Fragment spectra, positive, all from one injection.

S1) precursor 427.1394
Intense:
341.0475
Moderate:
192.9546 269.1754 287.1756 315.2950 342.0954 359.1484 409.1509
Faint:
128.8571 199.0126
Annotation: Ion formula probably C23H23O8+. A better scan would help confirm this. Much of the strong signal is not assigned to this ion. Eluted at 11.2 min.

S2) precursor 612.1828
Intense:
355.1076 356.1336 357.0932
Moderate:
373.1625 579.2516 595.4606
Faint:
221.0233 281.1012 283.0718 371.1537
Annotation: Ranked ion formulas (unconfirmed): C29H30N3O12+, score 0.13. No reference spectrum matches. Eluted at 33.1 min.

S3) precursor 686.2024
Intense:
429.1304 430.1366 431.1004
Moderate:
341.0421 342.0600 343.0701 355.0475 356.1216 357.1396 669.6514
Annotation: Likely siloxane background ion. A better scan would help confirm this. Eluted at 23.7 min.

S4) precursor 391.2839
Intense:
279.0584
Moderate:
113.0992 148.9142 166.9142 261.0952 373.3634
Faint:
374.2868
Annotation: Ion formula probably C24H39O4+. Much of the strong signal is not assigned to this ion. Eluted at 20.3 min.

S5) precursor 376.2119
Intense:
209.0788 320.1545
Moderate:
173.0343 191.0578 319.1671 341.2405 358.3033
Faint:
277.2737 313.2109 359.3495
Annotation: The ion is C21H30NO5+. A better scan would help confirm this. Eluted at 6.8 min.

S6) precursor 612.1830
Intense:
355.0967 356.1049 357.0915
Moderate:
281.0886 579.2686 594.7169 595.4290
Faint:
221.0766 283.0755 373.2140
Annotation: Likely siloxane background ion. A better scan would help confirm this. Eluted at 28.8 min.

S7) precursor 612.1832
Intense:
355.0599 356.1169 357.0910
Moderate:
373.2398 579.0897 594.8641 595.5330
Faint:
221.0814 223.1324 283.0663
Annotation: Ranked ion formulas (unconfirmed): C27H35NO13P+, score 0.08. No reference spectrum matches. Eluted at 20.3 min.

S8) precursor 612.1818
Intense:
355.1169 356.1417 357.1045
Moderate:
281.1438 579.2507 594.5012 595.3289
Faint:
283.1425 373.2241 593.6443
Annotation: Likely siloxane background ion. A better scan would help confirm this. Eluted at 26.0 min.

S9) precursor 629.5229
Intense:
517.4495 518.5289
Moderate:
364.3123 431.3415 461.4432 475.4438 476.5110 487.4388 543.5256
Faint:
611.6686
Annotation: Ranked ion formulas (unconfirmed): C39H69N2O4+, score 0.10. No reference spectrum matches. Eluted at 33.9 min.

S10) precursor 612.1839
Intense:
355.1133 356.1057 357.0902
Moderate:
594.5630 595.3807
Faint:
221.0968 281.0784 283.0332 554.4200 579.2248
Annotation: Likely siloxane background ion. A better scan would help confirm this. Eluted at 29.9 min.

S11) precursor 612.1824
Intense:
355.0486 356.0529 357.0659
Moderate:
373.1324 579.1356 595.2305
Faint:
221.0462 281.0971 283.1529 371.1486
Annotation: Ranked ion formulas (unconfirmed): C29H30N3O12+, score 0.11. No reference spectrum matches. Eluted at 10.2 min.

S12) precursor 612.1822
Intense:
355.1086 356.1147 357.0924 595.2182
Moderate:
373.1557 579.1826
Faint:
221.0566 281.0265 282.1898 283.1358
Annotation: Likely siloxane background ion. A better scan would help confirm this. Eluted at 14.4 min.

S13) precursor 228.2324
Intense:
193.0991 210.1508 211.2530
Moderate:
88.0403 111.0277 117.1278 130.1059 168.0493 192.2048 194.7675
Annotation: By mass alone: 117.1278 C7H17O+. No confident formula. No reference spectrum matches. Eluted at 2.3 min.

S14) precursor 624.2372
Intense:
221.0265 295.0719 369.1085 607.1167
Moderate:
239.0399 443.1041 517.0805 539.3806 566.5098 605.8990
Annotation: Likely siloxane background ion. A better scan would help confirm this. Eluted at 34.5 min.

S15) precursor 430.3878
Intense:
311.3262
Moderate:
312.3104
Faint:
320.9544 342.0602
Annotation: Ion formula probably C25H52NO4+. A better scan would help confirm this. Much of the strong signal is not assigned to this ion. Eluted at 25.4 min.

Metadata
Organism: Homo sapiens
Instrument: LTQ Orbitrap Velos
This injection: time: 18 hours; treatment: MERS-CoV delta16 mutant infection; method: lipidomics, positive mode; material: Calu-3 2B4 cells
Study: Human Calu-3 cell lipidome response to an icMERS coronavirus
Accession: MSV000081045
